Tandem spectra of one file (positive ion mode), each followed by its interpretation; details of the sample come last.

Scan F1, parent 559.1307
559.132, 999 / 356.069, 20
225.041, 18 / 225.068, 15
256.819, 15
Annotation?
Reads as siloxane background ion. This scan alone may not settle the call. It comes off at 541 s.

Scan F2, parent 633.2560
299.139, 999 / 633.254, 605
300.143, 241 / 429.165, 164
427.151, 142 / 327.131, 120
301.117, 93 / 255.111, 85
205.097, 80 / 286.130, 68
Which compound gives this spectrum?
Tentative composition C33H37N4O9+. It comes off at 348 s.

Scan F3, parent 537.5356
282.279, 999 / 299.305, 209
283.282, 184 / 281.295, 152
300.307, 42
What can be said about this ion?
[M+H]+ of C34H68N2O2; a weak lead is N-[2-(hexadecanoylamino)ethyl]hexadecanamide, CCCCCCCCCCCCCCCC(=O)NCCNC(=O)CCCCCCCCCCCCCCC or something close to it. It comes off at 716 s.
Structure candidates for C34H68N2O2 [M+H]+, most likely first: 0.68 N-[2-(hexadecanoylamino)ethyl]hexadecanamide, CCCCCCCCCCCCCCCC(=O)NCCNC(=O)CCCCCCCCCCCCCCC; 0.32 something else

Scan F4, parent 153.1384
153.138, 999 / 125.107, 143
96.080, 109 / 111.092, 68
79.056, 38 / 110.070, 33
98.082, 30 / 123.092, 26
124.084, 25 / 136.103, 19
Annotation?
Neutral losses: C2H4 to 125.107, C3H6 to 111.092. Ion formula C9H17N2+; adduct and structure open. Class: Azepanes. This scan alone may not settle the call. It comes off at 787 s.

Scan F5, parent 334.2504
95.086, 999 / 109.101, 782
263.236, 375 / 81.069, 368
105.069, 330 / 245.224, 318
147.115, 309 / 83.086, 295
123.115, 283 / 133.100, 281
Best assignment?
By mass alone: 133.100 C10H13+, 109.101 C8H13+, 105.069 C8H9+, 95.086 C7H11+, 83.086 C6H11+, 81.069 C6H9+. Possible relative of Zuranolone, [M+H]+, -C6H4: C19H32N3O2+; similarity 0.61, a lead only. It comes off at 436 s.

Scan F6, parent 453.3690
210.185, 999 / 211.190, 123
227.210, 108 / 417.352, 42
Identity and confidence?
Formula candidates: C26H49N2O4+ 0.28. It comes off at 372 s.

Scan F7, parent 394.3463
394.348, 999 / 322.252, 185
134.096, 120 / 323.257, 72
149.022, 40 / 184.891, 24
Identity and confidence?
Fragment formulas: 322.252 C23H32N+, 134.096 C9H12N+. Tentatively DODPA, CC(C)(C)CC(C)(C)c1ccc(Nc2ccc(C(C)(C)CC(C)(C)C)cc2)cc1 (C28H43N, [M+H]+). It comes off at 629 s.
Structure candidates for C28H43N [M+H]+, most likely first: 0.55 DODPA, CC(C)(C)CC(C)(C)c1ccc(Nc2ccc(C(C)(C)CC(C)(C)C)cc2)cc1; 0.07 CCCCCC(C)(C)c1ccc(Nc2ccc(C(C)(C)CCCCC)cc2)cc1; 0.03 CCC(C)(C)C(C)(C)c1ccc(Nc2ccc(C(C)(C)C(C)(C)CC)cc2)cc1; 0.35 something else

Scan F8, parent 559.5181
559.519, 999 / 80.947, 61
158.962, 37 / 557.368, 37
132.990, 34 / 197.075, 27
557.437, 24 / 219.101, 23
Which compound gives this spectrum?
Reads as inorganic or metal-containing ion. This scan alone may not settle the call. It comes off at 749 s.

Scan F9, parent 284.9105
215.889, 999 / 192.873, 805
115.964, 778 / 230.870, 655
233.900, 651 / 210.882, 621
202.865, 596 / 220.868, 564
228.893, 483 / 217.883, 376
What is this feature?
Reads as inorganic or metal-containing ion. It comes off at 674 s.

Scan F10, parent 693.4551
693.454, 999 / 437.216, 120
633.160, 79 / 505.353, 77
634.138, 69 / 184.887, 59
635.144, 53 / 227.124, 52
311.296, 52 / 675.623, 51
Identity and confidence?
Ion formula C37H66NaO10+; adduct and structure open. This scan alone may not settle the call. It comes off at 574 s.

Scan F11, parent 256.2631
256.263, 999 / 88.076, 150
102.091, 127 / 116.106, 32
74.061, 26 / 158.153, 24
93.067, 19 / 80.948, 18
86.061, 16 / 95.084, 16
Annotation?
[M+H]+ of C16H33NO; probably Palmitamide, CCCCCCCCCCCCCCCC(N)=O or a near isomer. It comes off at 502 s.
Structure candidates for C16H33NO [M+H]+, most likely first: 0.75 Palmitamide, CCCCCCCCCCCCCCCC(N)=O; 0.25 something else

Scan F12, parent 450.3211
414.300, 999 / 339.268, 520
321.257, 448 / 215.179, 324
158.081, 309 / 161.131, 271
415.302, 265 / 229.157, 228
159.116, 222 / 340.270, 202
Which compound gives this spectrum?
Neutral losses: 2 H2O to 414.300. Likely Glycoursodeoxycholic acid, CC(CCC(=O)NCC(=O)O)C1CCC2C3C(O)CC4CC(O)CCC4(C)C3CCC12C (C26H43NO5, [M+H]+). It comes off at 357 s.
Structure candidates for C26H43NO5 [M+H]+, most likely first: 0.82 Glycoursodeoxycholic acid, CC(CCC(=O)NCC(=O)O)C1CCC2C3C(O)CC4CC(O)CCC4(C)C3CCC12C; 0.03 glycodeoxycholic acid, CC(CCC(=O)NCC(=O)O)C1CCC2C3CCC4CC(O)CCC4(C)C3CC(O)C12C; 0.15 something else

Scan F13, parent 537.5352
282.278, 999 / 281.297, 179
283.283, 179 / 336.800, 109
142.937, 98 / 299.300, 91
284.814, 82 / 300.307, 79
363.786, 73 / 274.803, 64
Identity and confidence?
[M+H]+ of C34H68N2O2; a weak lead is N-[2-(hexadecanoylamino)ethyl]hexadecanamide, CCCCCCCCCCCCCCCC(=O)NCCNC(=O)CCCCCCCCCCCCCCC or something close to it. This scan alone may not settle the call. It comes off at 639 s.
Structure candidates for C34H68N2O2 [M+H]+, most likely first: 0.59 N-[2-(hexadecanoylamino)ethyl]hexadecanamide, CCCCCCCCCCCCCCCC(=O)NCCNC(=O)CCCCCCCCCCCCCCC; 0.41 something else

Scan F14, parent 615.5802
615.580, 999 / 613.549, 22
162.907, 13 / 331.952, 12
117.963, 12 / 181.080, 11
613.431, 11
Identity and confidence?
Reads as inorganic or metal-containing ion. It comes off at 705 s.

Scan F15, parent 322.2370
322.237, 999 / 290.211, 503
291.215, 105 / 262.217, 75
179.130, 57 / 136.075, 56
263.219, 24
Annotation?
Neutral losses: CH4O to 290.211. [M+H]+ of C19H31NO3; a weak lead is methyl 12-(5-hydroxy-6-methyl-2-pyridinyl)dodecanoate, COC(=O)CCCCCCCCCCCc1ccc(O)c(C)n1 or something close to it. It comes off at 320 s.
Structure candidates for C19H31NO3 [M+H]+, most likely first: 0.27 methyl 12-(5-hydroxy-6-methyl-2-pyridinyl)dodecanoate, COC(=O)CCCCCCCCCCCc1ccc(O)c(C)n1; 0.73 something else

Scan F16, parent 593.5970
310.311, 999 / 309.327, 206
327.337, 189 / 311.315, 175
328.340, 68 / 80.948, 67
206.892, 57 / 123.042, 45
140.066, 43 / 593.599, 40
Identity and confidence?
[M+H]+ of C38H76N2O2; a weak lead is CCCCCCCCCCCCCCCCCC(=O)NCCNC(=O)CCCCCCCCCCCCCCCCC or something close to it. This scan alone may not settle the call. It comes off at 702 s.
Structure candidates for C38H76N2O2 [M+H]+, most likely first: 0.63 CCCCCCCCCCCCCCCCCC(=O)NCCNC(=O)CCCCCCCCCCCCCCCCC; 0.03 N-(2-aminoethyl)-N-octadecanoyloctadecanamide, CCCCCCCCCCCCCCCCCC(=O)N(CCN)C(=O)CCCCCCCCCCCCCCCCC; 0.03 CC(C)CCCCCCCCCCCCCCC(=O)NCCNC(=O)CCCCCCCCCCCCCCC(C)C; 0.31 something else

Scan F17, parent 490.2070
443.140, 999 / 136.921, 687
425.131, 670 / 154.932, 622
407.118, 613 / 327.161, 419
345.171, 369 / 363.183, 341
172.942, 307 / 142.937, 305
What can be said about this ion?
Tentative composition C25H32NO9+. This scan alone may not settle the call. Some main peaks are unassigned, so the spectrum may be mixed. It comes off at 304 s.

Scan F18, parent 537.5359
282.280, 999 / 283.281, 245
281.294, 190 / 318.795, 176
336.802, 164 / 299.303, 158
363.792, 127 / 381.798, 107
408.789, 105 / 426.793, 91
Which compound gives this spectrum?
Main product ions: 299.303 C18H39N2O+, 282.280 C18H36NO+, 281.294 C18H37N2+. [M+H]+ of C34H68N2O2; a weak lead is N-[2-(hexadecanoylamino)ethyl]hexadecanamide, CCCCCCCCCCCCCCCC(=O)NCCNC(=O)CCCCCCCCCCCCCCC or something close to it. It comes off at 664 s.
Structure candidates for C34H68N2O2 [M+H]+, most likely first: 0.64 N-[2-(hexadecanoylamino)ethyl]hexadecanamide, CCCCCCCCCCCCCCCC(=O)NCCNC(=O)CCCCCCCCCCCCCCC; 0.36 something else

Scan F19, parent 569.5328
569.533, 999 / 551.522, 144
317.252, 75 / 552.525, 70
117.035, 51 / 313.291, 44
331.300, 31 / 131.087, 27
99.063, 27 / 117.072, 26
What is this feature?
Neutral losses: H2O to 551.522. It comes off at 537 s.

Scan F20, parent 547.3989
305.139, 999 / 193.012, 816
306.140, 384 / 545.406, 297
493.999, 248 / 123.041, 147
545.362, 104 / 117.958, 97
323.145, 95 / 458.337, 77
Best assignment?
Ion formula C33H55O6+; adduct and structure open. This scan alone may not settle the call. It comes off at 683 s.

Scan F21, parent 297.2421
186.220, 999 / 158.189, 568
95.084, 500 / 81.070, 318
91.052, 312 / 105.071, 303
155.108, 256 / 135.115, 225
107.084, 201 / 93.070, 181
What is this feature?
Likely formula C18H32O3 ([M+H]+, ion C18H33O3+). It comes off at 442 s.

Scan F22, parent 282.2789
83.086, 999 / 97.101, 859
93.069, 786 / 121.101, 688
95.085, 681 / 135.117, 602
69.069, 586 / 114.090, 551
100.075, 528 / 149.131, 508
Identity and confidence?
Fragment formulas: 121.101 C9H13+, 97.101 C7H13+, 93.069 C7H9+, 83.086 C6H11+. A weak lead: FA 18:1 amide, C18H35NO, [M+H]+. It comes off at 511 s.

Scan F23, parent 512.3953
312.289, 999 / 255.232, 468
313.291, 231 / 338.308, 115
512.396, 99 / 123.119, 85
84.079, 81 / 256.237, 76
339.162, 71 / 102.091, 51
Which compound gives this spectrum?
Likely formula C29H53NO6 ([M+H]+, ion C29H54NO6+). This scan alone may not settle the call. It comes off at 440 s.
Structure candidates for C29H53NO6 [M+H]+, most likely first: 0.11 CCCCCCCCCCCCCC(=O)OCCN1C(C)(C)CC(OC(=O)CCC(=O)O)CC1(C)C (in silico); 0.89 something else

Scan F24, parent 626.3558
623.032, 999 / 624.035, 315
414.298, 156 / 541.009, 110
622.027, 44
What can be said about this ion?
Likely formula C32H51NO11 ([M+H]+, ion C32H52NO11+). Some main peaks are unassigned, so the spectrum may be mixed. It comes off at 324 s.

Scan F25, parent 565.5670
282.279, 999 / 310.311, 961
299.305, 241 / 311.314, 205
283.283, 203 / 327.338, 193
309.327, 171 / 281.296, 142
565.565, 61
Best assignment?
Assigned ions: 310.311 C20H40NO+, 309.327 C20H41N2+, 299.305 C18H39N2O+, 282.279 C18H36NO+. [M+H]+ of C36H72N2O2; probably N-[2-(hexadecanoylamino)ethyl]octadecanamide, CCCCCCCCCCCCCCCCCC(=O)NCCNC(=O)CCCCCCCCCCCCCCC or a near isomer. It comes off at 785 s.
Structure candidates for C36H72N2O2 [M+H]+, most likely first: 0.73 N-[2-(hexadecanoylamino)ethyl]octadecanamide, CCCCCCCCCCCCCCCCCC(=O)NCCNC(=O)CCCCCCCCCCCCCCC; 0.27 something else

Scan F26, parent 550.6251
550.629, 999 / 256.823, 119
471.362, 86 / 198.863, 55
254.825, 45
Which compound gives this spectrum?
Reads as inorganic or metal-containing ion. It comes off at 528 s.

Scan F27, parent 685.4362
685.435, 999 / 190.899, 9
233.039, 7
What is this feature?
Ion formula C42H63NaO4P+; adduct and structure open. Another ion of the same compound would help confirm this. It comes off at 712 s.

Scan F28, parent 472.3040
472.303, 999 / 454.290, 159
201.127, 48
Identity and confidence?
[M+Na]+ of C26H43NO5; probably glycodeoxycholic acid, CC(CCC(=O)NCC(=O)O)C1CCC2C3CCC4CC(O)CCC4(C)C3CC(O)C12C or a near isomer. This scan alone may not settle the call. It comes off at 353 s.
Structure candidates for C26H43NO5 [M+Na]+, most likely first: 0.43 glycodeoxycholic acid, CC(CCC(=O)NCC(=O)O)C1CCC2C3CCC4CC(O)CCC4(C)C3CC(O)C12C; 0.57 something else

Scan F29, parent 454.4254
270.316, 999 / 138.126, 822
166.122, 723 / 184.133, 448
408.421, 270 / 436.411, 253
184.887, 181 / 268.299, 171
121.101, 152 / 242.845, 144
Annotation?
[M+H]+ of C28H55NO3; a weak lead is 10-(octadecylamino)-10-oxodecanoic acid, CCCCCCCCCCCCCCCCCCNC(=O)CCCCCCCCC(=O)O or something close to it. It comes off at 584 s.
Structure candidates for C28H55NO3 [M+H]+, most likely first: 0.68 10-(octadecylamino)-10-oxodecanoic acid, CCCCCCCCCCCCCCCCCCNC(=O)CCCCCCCCC(=O)O; 0.32 something else

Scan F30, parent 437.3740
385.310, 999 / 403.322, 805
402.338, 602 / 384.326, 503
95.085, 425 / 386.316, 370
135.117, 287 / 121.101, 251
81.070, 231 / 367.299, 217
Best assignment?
By mass alone: 135.117 C10H15+, 121.101 C9H13+, 95.085 C7H11+, 81.070 C6H9+. It comes off at 428 s.

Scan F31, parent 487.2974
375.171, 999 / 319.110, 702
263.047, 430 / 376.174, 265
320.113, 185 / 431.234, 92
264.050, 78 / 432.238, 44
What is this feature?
Tentatively CC(C)(C)c1cc2c(c(C(C)(C)C)c1)OP(=O)(O)Oc1c(cc(C(C)(C)C)cc1C(C)(C)C)C2 (C29H43O4P, [M+H]+). This scan alone may not settle the call. It comes off at 497 s.
Structure candidates for C29H43O4P [M+H]+, most likely first: 0.53 CC(C)(C)c1cc2c(c(C(C)(C)C)c1)OP(=O)(O)Oc1c(cc(C(C)(C)C)cc1C(C)(C)C)C2; 0.47 something else

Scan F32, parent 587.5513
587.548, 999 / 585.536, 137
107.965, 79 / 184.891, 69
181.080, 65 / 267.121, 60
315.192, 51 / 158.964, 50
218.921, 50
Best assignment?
Reads as inorganic or metal-containing ion. It comes off at 757 s.

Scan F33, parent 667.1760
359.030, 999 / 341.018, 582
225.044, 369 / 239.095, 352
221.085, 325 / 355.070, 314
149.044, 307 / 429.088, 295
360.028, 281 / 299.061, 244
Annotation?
Reads as siloxane background ion. It comes off at 605 s.

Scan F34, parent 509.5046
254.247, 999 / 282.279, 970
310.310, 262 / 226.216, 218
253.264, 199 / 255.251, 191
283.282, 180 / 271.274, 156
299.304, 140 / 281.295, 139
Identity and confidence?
[M+H]+ of C32H64N2O2; a weak lead is N-[2-(tetradecanoylamino)ethyl]hexadecanamide, CCCCCCCCCCCCCCCC(=O)NCCNC(=O)CCCCCCCCCCCCC or something close to it. It comes off at 670 s.
Structure candidates for C32H64N2O2 [M+H]+, most likely first: 0.50 N-[2-(tetradecanoylamino)ethyl]hexadecanamide, CCCCCCCCCCCCCCCC(=O)NCCNC(=O)CCCCCCCCCCCCC; 0.50 something else

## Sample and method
Species: Homo sapiens
Instrument: maXis
Preparation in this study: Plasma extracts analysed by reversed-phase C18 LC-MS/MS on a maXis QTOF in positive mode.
Material: blood plasma
Method: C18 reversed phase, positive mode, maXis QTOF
Project: ONR - Human-Plasma - QTOF
